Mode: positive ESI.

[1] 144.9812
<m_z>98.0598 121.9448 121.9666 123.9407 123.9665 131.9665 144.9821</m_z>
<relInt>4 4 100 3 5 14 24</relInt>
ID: Likely inorganic or metal-containing ion. RT = 520 s

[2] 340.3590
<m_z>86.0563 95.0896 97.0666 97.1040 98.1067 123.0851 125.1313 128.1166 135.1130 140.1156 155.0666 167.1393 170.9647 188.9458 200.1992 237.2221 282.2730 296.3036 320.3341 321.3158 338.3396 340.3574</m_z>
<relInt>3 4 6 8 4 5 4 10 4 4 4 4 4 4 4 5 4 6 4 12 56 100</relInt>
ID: Best ion formula, uncertain: C22H46NO+. This scan alone may not settle the call. RT = 526 s

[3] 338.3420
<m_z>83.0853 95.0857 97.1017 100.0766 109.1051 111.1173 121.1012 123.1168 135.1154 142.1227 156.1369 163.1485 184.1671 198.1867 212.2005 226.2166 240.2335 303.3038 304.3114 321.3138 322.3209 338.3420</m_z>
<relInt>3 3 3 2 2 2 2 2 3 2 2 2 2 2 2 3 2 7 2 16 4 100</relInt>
<ann>"C6H11+" "C7H11+" "C7H13+" "" "" "C8H15+" "C9H13+" "C9H15+" "" "C8H16NO+ (C14H28 lost)" "" "C12H19+ (C10H25NO lost)" "" "" "C13H26NO+ (C9H18 lost)" "C14H28NO+ (C8H16 lost)" "" "C22H39+ (H2O + NH3 lost)" "" "C22H41O+ (NH3 lost)" "" "C22H44NO+ precursor"</ann>
ID: A weak lead: FA 22:1 amide, C22H43NO, [M+H]+. RT = 493 s

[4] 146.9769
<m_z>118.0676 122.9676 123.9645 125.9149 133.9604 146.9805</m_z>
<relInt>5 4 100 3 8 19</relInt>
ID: Likely inorganic or metal-containing ion. RT = 551 s

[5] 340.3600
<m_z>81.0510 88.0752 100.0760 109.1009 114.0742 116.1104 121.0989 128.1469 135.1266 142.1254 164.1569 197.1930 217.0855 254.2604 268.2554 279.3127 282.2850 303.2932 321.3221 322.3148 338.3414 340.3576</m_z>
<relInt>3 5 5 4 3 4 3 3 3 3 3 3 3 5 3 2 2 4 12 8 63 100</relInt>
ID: Low-mass fragments fit 109.1009 C8H13+, 100.0760 C5H10NO+, 88.0752 C4H10NO+. RT = 523 s

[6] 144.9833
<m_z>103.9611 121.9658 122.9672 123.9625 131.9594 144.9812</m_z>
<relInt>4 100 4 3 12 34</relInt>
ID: Likely inorganic or metal-containing ion. RT = 540 s

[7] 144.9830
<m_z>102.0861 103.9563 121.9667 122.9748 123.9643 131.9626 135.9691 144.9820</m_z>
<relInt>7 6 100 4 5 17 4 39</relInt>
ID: Likely inorganic or metal-containing ion. RT = 517 s

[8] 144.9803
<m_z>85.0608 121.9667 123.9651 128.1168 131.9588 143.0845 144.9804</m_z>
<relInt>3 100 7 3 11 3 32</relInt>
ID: Likely inorganic or metal-containing ion. RT = 545 s

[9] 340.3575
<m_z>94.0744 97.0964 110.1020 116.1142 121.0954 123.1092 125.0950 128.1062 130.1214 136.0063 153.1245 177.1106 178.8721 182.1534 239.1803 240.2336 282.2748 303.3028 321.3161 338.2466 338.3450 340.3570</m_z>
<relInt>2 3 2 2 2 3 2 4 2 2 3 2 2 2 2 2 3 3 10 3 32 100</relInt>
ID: Best ion formula, uncertain: C22H46NO+. This scan alone may not settle the call. RT = 524 s

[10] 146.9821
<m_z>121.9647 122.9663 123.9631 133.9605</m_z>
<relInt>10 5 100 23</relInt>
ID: Likely inorganic or metal-containing ion. RT = 543 s

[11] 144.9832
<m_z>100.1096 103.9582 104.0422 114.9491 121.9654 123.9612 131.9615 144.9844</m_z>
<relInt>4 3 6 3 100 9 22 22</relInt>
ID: Likely inorganic or metal-containing ion. RT = 542 s

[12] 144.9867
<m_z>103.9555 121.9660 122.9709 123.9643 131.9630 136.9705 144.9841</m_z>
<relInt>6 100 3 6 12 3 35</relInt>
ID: Likely inorganic or metal-containing ion. RT = 562 s

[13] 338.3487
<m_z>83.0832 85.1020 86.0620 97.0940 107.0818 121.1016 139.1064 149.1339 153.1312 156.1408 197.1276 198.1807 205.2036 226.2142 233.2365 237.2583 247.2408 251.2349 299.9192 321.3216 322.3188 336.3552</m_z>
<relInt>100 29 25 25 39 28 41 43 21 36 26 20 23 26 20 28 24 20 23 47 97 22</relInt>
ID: Neutral losses: NH3 to 321.3216. Low-mass fragments fit 121.1016 C9H13+. RT = 544 s

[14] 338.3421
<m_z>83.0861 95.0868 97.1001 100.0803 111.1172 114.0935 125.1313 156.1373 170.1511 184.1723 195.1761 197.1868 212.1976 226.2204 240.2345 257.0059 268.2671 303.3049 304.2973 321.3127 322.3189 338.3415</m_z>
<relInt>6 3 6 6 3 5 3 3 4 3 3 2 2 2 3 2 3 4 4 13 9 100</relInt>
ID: The ion is C22H44NO+. RT = 490 s

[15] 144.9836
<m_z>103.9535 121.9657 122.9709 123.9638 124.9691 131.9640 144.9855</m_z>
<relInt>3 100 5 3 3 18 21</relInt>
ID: Likely inorganic or metal-containing ion. RT = 519 s

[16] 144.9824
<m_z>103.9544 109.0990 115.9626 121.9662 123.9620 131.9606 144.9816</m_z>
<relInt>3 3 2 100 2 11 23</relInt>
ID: Likely inorganic or metal-containing ion. RT = 525 s

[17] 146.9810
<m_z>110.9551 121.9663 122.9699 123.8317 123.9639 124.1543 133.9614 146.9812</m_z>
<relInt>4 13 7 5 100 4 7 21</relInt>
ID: Likely inorganic or metal-containing ion. RT = 563 s

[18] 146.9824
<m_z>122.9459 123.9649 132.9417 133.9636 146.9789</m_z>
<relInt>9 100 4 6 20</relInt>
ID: Likely inorganic or metal-containing ion. This scan alone may not settle the call. RT = 550 s

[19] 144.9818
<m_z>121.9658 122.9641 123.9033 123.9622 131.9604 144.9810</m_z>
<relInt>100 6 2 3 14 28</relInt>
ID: Likely inorganic or metal-containing ion. RT = 533 s

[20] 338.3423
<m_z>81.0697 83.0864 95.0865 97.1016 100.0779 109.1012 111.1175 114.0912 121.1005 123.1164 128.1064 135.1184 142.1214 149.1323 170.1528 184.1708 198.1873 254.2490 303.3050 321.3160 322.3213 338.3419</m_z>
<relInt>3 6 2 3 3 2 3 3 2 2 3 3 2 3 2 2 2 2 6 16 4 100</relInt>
<ann>"C6H9+" "" "" "C7H13+" "" "C8H13+" "C8H15+" "C6H12NO+" "C9H13+" "C9H15+" "C7H14NO+" "" "" "C11H17+ (C11H27NO lost)" "C10H20NO+ (C12H24 lost)" "" "" "" "C22H39+ (H2O + NH3 lost)" "C22H41O+ (NH3 lost)" "" "C22H44NO+ precursor"</ann>
ID: A weak lead: FA 22:1 amide, C22H43NO, [M+H]+. RT = 492 s

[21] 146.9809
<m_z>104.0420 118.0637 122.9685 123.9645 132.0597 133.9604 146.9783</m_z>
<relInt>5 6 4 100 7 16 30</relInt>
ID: Likely inorganic or metal-containing ion. RT = 573 s

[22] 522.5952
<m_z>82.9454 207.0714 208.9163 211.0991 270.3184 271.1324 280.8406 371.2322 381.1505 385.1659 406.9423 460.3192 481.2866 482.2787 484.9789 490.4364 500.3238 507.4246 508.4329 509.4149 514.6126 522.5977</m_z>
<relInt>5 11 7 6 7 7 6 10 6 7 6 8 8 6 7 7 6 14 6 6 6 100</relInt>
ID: Best ion formula, uncertain: C36H76N+. This scan alone may not settle the call. RT = 510 s
